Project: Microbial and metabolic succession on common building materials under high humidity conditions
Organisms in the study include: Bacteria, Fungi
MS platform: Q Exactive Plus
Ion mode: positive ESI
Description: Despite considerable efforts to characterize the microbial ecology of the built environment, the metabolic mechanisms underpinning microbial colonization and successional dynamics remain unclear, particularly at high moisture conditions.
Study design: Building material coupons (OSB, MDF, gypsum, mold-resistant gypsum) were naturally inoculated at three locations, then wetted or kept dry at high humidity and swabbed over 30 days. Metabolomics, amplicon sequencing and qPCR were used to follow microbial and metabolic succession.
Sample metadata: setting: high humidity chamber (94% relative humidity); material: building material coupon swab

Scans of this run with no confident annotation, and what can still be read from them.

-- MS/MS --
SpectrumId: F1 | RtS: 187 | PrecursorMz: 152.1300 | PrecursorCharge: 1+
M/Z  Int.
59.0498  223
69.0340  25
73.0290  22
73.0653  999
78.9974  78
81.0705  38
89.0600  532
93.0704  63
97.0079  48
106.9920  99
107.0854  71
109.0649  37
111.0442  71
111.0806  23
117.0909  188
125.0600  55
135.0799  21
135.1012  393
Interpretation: Fragments with one fitting formula: 107.0854 C8H11+, 93.0704 C7H9+. Formula: undetermined. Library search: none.

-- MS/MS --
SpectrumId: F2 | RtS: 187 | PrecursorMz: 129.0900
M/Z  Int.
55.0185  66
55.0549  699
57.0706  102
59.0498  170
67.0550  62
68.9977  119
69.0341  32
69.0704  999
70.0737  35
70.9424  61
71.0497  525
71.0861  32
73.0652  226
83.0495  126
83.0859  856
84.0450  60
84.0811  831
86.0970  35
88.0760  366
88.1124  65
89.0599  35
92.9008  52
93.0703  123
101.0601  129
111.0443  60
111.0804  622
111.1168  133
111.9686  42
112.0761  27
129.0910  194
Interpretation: Precursor loses H2O to 111.0804, C2H4 to 101.0601, CH2O2 to 83.0859, C2H4O2 to 69.0704. Fragments with one fitting formula: 111.0804 C7H11O+, 101.0601 C5H9O2+, 88.0760 C4H10NO+, 84.0811 C5H10N+, 84.0450 C4H6NO+, 83.0859 C6H11+, 83.0495 C5H7O+, 73.0652 C4H9O+, 71.0497 C4H7O+, 69.0704 C5H9+, 59.0498 C3H7O+, 55.0549 C4H7+, 55.0185 C3H3O+. Possible markers: 84.0811 (lysine or pipecolate immonium). Formula: undetermined. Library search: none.

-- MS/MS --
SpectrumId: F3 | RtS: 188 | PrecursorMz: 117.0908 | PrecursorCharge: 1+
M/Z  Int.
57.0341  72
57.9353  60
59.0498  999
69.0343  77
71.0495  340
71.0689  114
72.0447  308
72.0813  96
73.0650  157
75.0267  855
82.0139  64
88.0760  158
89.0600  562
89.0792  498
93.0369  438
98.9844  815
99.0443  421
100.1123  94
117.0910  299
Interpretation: The ion is C6H13O2+. Much of the strong signal is not assigned to this ion.

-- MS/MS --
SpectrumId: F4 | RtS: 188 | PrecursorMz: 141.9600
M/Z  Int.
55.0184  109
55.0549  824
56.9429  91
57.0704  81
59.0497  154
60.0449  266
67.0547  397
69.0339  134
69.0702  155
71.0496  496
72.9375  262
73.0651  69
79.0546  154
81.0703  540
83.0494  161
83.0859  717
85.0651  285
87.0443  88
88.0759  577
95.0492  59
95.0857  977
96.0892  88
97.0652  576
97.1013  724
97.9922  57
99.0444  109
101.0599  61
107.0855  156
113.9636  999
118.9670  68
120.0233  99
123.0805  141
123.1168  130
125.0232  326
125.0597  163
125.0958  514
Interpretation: Formula: undetermined. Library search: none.

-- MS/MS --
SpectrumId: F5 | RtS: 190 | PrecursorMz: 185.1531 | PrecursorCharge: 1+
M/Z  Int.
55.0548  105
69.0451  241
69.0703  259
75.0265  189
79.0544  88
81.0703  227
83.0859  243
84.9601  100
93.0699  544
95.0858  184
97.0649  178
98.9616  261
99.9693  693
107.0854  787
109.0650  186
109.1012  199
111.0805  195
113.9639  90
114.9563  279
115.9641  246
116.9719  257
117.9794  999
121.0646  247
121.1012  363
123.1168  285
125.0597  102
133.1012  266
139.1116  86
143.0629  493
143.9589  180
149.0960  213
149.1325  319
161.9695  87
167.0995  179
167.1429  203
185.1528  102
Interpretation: Ion C11H21O2+, likely [M+H]+ of C11H20O2; structure open.

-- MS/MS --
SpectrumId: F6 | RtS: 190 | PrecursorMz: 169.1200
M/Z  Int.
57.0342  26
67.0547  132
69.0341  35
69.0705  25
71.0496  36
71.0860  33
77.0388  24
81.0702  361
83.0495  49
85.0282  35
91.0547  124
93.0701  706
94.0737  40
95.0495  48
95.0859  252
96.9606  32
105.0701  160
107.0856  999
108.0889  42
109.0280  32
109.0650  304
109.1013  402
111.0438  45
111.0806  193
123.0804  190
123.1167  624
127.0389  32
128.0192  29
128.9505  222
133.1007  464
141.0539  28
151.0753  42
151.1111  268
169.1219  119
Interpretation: Ion C10H17O2+, likely [M+H]+ of C10H16O2; structure open. Estimated probability 0.86.
Assigned peaks: 67.0547 C5H7+ (loss of C5H10O2) | 81.0702 C6H9+ (loss of C4H8O2) | 83.0495 C5H7O+ (loss of C5H10O) | 91.0547 C7H7+ (loss of C3H10O2) | 93.0701 C7H9+ (loss of C3H8O2) | 95.0495 C6H7O+ (loss of C4H10O) | 95.0859 C7H11+ (loss of C3H6O2) | 105.0701 C8H9+ (loss of C2H8O2) | 107.0856 C8H11+ (loss of C2H6O2) | 109.0650 C7H9O+ (loss of C3H8O) | 109.1013 C8H13+ (loss of C2H4O2) | 111.0438 C6H7O2+ (loss of C4H10) | 111.0806 C7H11O+ (loss of C3H6O) | 123.0804 C8H11O+ (loss of C2H6O) | 123.1167 C9H15+ (loss of CH2O2) | 133.1007 C10H13+ (loss of 2 H2O) | 151.1111 C10H15O+ (loss of H2O) | 169.1219 C10H17O2+ precursor

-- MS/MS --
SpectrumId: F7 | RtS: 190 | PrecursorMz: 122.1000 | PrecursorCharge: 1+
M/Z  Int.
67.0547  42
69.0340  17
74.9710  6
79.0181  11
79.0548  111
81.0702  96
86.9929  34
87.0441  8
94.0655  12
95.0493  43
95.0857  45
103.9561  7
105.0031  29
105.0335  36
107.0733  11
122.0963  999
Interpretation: Formula: undetermined. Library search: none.

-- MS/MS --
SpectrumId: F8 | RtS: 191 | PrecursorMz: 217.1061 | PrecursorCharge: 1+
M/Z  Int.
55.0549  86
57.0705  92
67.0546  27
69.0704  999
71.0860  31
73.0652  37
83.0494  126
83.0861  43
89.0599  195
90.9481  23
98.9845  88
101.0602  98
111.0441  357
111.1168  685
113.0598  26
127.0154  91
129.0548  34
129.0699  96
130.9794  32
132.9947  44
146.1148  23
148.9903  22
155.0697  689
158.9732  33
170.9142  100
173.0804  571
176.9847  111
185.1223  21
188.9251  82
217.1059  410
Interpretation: Ion C10H17O5+, likely [M+H]+ of C10H16O5; structure open. Estimated probability 0.87.
Assigned peaks: 55.0549 C4H7+ (loss of C6H10O5) | 57.0705 C4H9+ (loss of C6H8O5) | 69.0704 C5H9+ (loss of C5H8O5) | 83.0494 C5H7O+ (loss of C5H10O4) | 83.0861 C6H11+ (loss of C4H6O5) | 89.0599 C4H9O2+ (loss of C6H8O3) | 101.0602 C5H9O2+ (loss of C5H8O3) | 111.0441 C6H7O2+ (loss of C4H10O3) | 111.1168 C8H15+ (loss of C2H2O5) | 155.0697 C8H11O3+ (loss of C2H6O2) | 173.0804 C8H13O4+ (loss of C2H4O) | 217.1059 C10H17O5+ precursor
Ranked candidates: Lactone G (AA-DEG), O=C1CCCCC(=O)OCCOCCO1 as [M+H]+: 30% | bis(2-hydroxyethyl) hexanedioate, O=C(CCCCC(=O)OCCO)OCCO as [M+H-H2O]+: 10% | 6-[2-(2-hydroxyethoxy)ethoxy]-6-oxohexanoic acid, O=C(O)CCCCC(=O)OCCOCCO as [M+H-H2O]+: 3% | none of these: 57%

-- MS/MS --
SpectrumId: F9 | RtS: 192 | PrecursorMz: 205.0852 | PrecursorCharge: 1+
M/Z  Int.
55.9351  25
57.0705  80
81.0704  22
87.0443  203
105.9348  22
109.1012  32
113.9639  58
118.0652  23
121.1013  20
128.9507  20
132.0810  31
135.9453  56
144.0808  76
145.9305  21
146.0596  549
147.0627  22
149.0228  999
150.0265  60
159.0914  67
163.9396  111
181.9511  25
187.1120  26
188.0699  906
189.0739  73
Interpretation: Best ion formula, uncertain: C12H13O3+. A better scan would help confirm this. Much of the strong signal is not assigned to this ion.

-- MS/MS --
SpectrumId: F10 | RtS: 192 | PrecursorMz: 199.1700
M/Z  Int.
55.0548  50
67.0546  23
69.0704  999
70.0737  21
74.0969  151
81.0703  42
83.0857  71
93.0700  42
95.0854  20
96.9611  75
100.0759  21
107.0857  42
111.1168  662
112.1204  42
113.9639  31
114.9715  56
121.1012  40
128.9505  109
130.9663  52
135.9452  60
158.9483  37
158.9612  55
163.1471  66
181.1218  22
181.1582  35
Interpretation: Fragments with one fitting formula: 111.1168 C8H15+, 83.0857 C6H11+, 69.0704 C5H9+, 55.0548 C4H7+. Formula: undetermined. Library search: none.

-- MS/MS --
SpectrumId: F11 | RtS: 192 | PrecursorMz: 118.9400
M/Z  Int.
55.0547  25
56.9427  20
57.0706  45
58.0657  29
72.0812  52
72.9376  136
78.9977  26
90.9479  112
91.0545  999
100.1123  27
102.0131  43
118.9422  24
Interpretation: Formula: undetermined. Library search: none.

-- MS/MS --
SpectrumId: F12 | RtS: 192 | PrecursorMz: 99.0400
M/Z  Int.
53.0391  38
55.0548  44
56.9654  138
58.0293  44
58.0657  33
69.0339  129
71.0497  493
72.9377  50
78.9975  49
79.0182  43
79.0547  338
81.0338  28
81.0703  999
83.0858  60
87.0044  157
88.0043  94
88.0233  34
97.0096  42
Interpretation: Formula: undetermined. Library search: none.

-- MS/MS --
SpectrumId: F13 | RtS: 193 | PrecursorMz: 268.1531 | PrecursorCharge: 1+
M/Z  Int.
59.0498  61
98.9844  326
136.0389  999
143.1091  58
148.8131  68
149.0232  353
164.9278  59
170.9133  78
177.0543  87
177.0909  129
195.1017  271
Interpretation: Best ion formula, uncertain: C14H22NO4+. This ion alone may not settle the call. Estimated probability 0.56.
Assigned peaks: 59.0498 C3H7O+ | 177.0909 C11H13O2+ (loss of C3H9NO2) | 195.1017 C11H15O3+ (loss of C3H7NO)

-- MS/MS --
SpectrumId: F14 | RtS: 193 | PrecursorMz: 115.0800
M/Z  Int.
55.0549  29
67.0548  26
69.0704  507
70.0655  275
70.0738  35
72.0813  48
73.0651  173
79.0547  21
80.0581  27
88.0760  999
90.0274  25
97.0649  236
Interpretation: Formula: undetermined. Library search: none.

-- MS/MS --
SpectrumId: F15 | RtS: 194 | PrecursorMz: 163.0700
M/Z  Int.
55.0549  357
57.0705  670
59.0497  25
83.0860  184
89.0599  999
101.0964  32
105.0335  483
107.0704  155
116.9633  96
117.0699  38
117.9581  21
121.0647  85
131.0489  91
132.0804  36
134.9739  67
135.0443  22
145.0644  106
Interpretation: Fragments with one fitting formula: 107.0704 C4H11O3+, 89.0599 C4H9O2+. Possible markers: 89.0599 (polyethylene glycol unit). Formula: undetermined. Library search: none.

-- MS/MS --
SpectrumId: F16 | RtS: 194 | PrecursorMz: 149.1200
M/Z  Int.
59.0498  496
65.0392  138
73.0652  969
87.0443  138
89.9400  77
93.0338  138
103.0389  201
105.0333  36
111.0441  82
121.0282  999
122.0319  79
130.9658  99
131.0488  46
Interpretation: Formula: undetermined. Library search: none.
